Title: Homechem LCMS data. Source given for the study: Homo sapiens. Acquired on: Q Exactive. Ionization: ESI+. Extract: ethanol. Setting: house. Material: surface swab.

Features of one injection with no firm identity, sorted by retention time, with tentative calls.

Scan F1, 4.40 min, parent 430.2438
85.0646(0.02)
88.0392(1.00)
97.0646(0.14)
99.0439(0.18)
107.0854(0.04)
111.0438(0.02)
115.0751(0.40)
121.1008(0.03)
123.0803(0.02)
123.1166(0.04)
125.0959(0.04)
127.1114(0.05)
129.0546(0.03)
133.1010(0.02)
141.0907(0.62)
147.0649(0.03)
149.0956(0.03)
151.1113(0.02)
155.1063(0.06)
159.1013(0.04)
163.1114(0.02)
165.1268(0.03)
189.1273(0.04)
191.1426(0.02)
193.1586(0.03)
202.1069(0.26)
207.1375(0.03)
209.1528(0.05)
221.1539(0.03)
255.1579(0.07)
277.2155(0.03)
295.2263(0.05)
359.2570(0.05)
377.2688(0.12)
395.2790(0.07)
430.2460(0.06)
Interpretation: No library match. Candidate ion formulas, none certain: C21H36NO8+, score 0.41. Fragments with one fitting formula: 155.1063 C9H15O2+, 141.0907 C8H13O2+, 127.1114 C8H15O+, 115.0751 C6H11O2+, 99.0439 C5H7O2+, 97.0646 C6H9O+, 88.0392 C3H6NO2+.

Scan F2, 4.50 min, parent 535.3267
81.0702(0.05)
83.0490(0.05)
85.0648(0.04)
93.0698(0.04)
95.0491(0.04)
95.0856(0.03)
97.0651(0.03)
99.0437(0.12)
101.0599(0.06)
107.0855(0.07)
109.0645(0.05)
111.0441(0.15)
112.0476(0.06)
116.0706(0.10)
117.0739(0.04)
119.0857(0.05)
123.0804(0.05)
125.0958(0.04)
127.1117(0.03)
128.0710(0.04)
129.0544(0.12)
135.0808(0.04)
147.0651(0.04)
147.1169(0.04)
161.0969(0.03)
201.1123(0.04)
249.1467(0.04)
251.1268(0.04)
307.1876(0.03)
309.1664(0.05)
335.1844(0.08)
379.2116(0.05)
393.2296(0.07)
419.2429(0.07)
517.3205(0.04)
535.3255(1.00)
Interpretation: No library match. No confident formula. Fragments with one fitting formula: 147.1169 C11H15+, 147.0651 C6H11O4+, 135.0808 C9H11O+, 129.0544 C6H9O3+, 128.0710 C6H10NO2+, 127.1117 C8H15O+, 125.0958 C8H13O+, 123.0804 C8H11O+, 119.0857 C9H11+, 116.0706 C5H10NO2+, 111.0441 C6H7O2+, 109.0645 C7H9O+, 107.0855 C8H11+, 101.0599 C5H9O2+, 99.0437 C5H7O2+, 97.0651 C6H9O+, 95.0856 C7H11+, 95.0491 C6H7O+, 93.0698 C7H9+, 85.0648 C5H9O+, 83.0490 C5H7O+, 81.0702 C6H9+.

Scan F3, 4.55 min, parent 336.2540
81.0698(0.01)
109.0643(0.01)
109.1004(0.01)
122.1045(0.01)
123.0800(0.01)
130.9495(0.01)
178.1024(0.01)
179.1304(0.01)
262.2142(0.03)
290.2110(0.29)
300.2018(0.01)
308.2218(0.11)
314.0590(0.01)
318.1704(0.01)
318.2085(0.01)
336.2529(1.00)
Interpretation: Tentative composition C20H34NO3+. Confidence 0.57.
Annotated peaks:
336.2529 C20H34NO3+ precursor
308.2218 C18H30NO3+
290.2110 C18H28NO2+

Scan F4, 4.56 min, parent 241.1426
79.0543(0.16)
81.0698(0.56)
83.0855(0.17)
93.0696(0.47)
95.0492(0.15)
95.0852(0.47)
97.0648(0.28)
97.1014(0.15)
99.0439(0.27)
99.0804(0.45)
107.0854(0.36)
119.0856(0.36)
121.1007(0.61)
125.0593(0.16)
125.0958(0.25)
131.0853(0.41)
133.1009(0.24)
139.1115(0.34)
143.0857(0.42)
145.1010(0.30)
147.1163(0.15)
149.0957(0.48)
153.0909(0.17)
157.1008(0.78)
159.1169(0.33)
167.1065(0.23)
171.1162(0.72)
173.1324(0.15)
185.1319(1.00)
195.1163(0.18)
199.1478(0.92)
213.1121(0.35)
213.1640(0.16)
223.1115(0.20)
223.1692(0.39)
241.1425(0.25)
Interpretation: Tentative composition C13H21O4+. A better scan would help confirm this. Confidence 0.77.
Annotated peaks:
241.1425 C13H21O4+ precursor
213.1121 C11H17O4+
167.1065 C10H15O2+
159.1169 C12H15+
157.1008 C12H13+
153.0909 C9H13O2+
149.0957 C10H13O+
147.1163 C11H15+
145.1010 C11H13+
143.0857 C11H11+
139.1115 C9H15O+
133.1009 C10H13+
131.0853 C10H11+
125.0958 C8H13O+
125.0593 C7H9O2+
121.1007 C9H13+
119.0856 C9H11+
107.0854 C8H11+
99.0804 C6H11O+
99.0439 C5H7O2+
97.1014 C7H13+
97.0648 C6H9O+
95.0852 C7H11+
95.0492 C6H7O+
93.0696 C7H9+
83.0855 C6H11+
81.0698 C6H9+
79.0543 C6H7+

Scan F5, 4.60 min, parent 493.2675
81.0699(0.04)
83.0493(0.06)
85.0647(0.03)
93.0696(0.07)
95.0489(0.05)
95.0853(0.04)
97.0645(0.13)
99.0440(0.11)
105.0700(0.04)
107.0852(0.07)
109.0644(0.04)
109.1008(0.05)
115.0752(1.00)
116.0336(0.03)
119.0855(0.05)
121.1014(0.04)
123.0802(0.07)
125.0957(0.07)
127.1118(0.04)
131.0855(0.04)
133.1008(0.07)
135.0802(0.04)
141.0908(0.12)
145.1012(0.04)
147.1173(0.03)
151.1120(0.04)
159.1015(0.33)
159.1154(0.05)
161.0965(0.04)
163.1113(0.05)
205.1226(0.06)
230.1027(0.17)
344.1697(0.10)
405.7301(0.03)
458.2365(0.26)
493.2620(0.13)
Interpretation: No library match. No confident formula. Fragments with one fitting formula: 159.1015 C8H15O3+, 141.0908 C8H13O2+, 133.1008 C10H13+, 125.0957 C8H13O+, 123.0802 C8H11O+, 119.0855 C9H11+, 115.0752 C6H11O2+, 107.0852 C8H11+, 99.0440 C5H7O2+, 97.0645 C6H9O+, 95.0489 C6H7O+, 93.0696 C7H9+, 83.0493 C5H7O+.

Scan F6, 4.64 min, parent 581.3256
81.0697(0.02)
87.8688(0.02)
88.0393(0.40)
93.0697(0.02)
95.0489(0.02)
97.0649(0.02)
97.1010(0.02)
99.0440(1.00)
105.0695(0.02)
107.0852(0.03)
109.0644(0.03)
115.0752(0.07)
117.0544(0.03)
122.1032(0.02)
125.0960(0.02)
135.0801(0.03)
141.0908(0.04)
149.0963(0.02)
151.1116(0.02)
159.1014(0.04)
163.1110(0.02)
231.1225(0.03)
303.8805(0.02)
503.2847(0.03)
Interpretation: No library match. Candidate ion formulas, none certain: C26H49N2O12+, score 0.27. Fragments with one fitting formula: 115.0752 C6H11O2+, 99.0440 C5H7O2+, 88.0393 C3H6NO2+.

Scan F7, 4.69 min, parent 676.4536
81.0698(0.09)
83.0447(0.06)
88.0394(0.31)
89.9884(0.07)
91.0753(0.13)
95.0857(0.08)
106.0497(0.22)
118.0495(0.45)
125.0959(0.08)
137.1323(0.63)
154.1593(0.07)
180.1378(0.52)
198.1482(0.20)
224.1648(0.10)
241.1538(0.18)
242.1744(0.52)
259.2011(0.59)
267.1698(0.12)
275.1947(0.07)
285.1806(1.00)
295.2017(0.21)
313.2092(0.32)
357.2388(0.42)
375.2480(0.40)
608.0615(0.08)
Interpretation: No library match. Candidate ion formulas, none certain: C37H62N3O8+, score 0.14. Fragments with one fitting formula: 154.1593 C10H20N+, 137.1323 C10H17+, 125.0959 C8H13O+, 118.0495 C4H8NO3+, 106.0497 C3H8NO3+, 95.0857 C7H11+, 91.0753 C4H11O2+, 88.0394 C3H6NO2+, 81.0698 C6H9+.

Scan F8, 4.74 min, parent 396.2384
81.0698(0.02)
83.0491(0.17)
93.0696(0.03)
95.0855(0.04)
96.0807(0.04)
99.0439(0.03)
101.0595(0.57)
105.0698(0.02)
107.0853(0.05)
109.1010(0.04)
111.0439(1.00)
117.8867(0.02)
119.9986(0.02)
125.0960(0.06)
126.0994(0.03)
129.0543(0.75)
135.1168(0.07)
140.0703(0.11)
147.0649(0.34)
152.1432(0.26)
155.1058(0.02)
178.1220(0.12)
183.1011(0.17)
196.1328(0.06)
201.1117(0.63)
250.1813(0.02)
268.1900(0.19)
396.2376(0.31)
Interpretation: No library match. Candidate ion formulas, none certain: C21H34NO6+, score 0.69. Under C21H34NO6+: fragments: 268.1900 C15H26NO3+, 201.1117 C10H17O4+, 196.1328 C11H18NO2+, 183.1011 C10H15O3+, 178.1220 C11H16NO+, 152.1432 C10H18N+, 147.0649 C6H11O4+, 135.1168 C10H15+, 129.0543 C6H9O3+, 125.0960 C8H13O+, 111.0439 C6H7O2+, 107.0853 C8H11+, 101.0595 C5H9O2+, 83.0491 C5H7O+.

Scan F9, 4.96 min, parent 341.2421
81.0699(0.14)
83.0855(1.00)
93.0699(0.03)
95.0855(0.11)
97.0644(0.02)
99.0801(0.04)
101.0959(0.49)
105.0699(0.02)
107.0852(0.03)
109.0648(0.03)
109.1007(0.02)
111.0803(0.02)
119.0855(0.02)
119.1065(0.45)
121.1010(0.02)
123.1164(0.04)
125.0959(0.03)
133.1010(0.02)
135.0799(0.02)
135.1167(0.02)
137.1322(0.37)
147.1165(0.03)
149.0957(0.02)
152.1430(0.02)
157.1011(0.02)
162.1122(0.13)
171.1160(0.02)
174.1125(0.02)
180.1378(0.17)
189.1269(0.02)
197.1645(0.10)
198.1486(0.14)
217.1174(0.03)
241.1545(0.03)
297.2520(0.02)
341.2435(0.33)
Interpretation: Tentative composition C18H33N2O4+. The call may need more than this one scan. Confidence 0.62.
Annotated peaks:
341.2435 C18H33N2O4+ precursor
198.1486 C11H20NO2+
197.1645 C11H21N2O+
180.1378 C11H18NO+
162.1122 C7H16NO3+
137.1322 C10H17+
119.1065 C6H15O2+
101.0959 C6H13O+
99.0801 C6H11O+
95.0855 C7H11+
83.0855 C6H11+
81.0699 C6H9+

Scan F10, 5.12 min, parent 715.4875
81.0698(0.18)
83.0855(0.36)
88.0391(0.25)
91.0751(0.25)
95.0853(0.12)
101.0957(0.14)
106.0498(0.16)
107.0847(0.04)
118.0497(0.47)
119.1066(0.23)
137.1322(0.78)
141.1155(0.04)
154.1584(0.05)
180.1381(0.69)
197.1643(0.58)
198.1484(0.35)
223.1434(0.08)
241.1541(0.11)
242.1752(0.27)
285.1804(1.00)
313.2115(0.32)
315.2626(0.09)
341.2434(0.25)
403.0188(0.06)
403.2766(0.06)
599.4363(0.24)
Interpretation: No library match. Candidate ion formulas, none certain: C41H67N2O8+, score 0.30. Fragments with one fitting formula: 137.1322 C10H17+, 119.1066 C6H15O2+, 118.0497 C4H8NO3+, 106.0498 C3H8NO3+, 95.0853 C7H11+, 91.0751 C4H11O2+, 88.0391 C3H6NO2+, 83.0855 C6H11+, 81.0698 C6H9+.

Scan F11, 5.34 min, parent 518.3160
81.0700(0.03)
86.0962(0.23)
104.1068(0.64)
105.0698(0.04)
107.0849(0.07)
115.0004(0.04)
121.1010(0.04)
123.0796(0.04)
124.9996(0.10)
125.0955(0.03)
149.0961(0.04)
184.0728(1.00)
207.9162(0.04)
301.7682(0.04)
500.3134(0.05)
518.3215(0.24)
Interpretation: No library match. No confident formula. Fragments with one fitting formula: 107.0849 C8H11+, 104.1068 C5H14NO+, 86.0962 C5H12N+.

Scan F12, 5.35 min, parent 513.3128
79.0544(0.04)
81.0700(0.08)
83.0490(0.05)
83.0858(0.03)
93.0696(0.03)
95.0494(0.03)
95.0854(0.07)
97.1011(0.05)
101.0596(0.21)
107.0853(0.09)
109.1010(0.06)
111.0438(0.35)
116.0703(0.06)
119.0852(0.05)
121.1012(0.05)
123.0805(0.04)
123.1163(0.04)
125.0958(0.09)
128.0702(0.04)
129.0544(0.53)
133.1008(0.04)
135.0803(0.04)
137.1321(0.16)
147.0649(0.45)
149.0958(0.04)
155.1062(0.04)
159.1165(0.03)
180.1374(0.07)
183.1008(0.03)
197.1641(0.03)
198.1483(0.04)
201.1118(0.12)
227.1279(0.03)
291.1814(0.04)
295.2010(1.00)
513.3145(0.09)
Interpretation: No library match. No confident formula. Fragments with one fitting formula: 137.1321 C10H17+, 129.0544 C6H9O3+, 125.0958 C8H13O+, 121.1012 C9H13+, 116.0703 C5H10NO2+, 111.0438 C6H7O2+, 109.1010 C8H13+, 107.0853 C8H11+, 101.0596 C5H9O2+, 97.1011 C7H13+, 95.0854 C7H11+, 81.0700 C6H9+.

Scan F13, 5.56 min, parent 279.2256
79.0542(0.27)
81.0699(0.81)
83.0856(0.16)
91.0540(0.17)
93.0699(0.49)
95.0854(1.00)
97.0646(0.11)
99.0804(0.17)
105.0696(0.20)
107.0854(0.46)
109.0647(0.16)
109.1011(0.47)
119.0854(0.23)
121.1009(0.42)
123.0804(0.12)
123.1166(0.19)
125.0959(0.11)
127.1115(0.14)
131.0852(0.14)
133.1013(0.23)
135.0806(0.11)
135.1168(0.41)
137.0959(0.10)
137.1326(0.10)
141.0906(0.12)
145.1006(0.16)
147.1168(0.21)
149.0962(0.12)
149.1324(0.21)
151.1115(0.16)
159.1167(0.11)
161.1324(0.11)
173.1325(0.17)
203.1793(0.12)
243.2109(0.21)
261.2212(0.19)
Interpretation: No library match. No confident formula. Fragments with one fitting formula: 79.0542 C6H7+.

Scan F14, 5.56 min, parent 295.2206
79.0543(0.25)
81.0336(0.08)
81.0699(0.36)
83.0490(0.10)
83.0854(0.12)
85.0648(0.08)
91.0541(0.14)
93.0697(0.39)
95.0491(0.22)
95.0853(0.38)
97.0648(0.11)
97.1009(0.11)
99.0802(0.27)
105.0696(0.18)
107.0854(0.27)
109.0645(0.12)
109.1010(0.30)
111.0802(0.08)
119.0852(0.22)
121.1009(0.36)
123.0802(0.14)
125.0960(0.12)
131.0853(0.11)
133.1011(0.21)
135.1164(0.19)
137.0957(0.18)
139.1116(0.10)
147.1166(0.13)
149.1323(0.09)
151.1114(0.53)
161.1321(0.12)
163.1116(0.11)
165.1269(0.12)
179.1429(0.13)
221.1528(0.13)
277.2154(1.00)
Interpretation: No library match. No confident formula. Fragments with one fitting formula: 161.1321 C12H17+, 149.1323 C11H17+, 147.1166 C11H15+, 135.1164 C10H15+, 133.1011 C10H13+, 121.1009 C9H13+, 119.0852 C9H11+, 109.1010 C8H13+, 107.0854 C8H11+, 105.0696 C8H9+, 97.1009 C7H13+, 95.0853 C7H11+, 95.0491 C6H7O+, 93.0697 C7H9+, 91.0541 C7H7+, 85.0648 C5H9O+, 83.0854 C6H11+, 83.0490 C5H7O+, 81.0699 C6H9+, 81.0336 C5H5O+, 79.0543 C6H7+.

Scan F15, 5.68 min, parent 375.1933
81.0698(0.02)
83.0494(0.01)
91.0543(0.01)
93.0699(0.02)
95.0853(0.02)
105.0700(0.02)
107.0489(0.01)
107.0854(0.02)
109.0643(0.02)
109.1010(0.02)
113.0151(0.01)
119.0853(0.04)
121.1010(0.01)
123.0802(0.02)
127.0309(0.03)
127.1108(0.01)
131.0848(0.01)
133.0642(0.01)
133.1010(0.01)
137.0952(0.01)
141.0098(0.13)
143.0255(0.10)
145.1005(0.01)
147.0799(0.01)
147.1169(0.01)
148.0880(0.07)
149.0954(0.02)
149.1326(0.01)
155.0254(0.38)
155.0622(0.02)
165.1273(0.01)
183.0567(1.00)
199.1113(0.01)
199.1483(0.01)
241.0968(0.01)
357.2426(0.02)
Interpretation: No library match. Candidate ion formulas, none certain: C18H32O6P+, score 0.10.

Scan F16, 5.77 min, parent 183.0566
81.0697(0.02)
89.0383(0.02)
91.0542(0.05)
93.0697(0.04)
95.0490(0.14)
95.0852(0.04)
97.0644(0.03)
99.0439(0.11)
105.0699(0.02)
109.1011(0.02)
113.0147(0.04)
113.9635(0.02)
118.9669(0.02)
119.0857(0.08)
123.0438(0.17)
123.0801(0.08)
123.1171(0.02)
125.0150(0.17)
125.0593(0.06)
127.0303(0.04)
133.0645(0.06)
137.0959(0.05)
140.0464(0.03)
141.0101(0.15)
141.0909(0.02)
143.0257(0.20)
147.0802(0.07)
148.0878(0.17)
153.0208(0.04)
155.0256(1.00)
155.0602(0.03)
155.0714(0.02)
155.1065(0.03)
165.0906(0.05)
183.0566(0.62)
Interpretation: Tentative composition C10H12ClO+. Confidence 0.81.
Annotated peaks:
183.0566 C10H12ClO+ precursor
155.0256 C8H8ClO+
148.0878 C10H12O+•
147.0802 C10H11O+
143.0257 C7H8ClO+
141.0101 C7H6ClO+
133.0645 C9H9O+
125.0150 C7H6Cl+
123.0801 C8H11O+
119.0857 C9H11+
95.0852 C7H11+
95.0490 C6H7O+
93.0697 C7H9+
91.0542 C7H7+
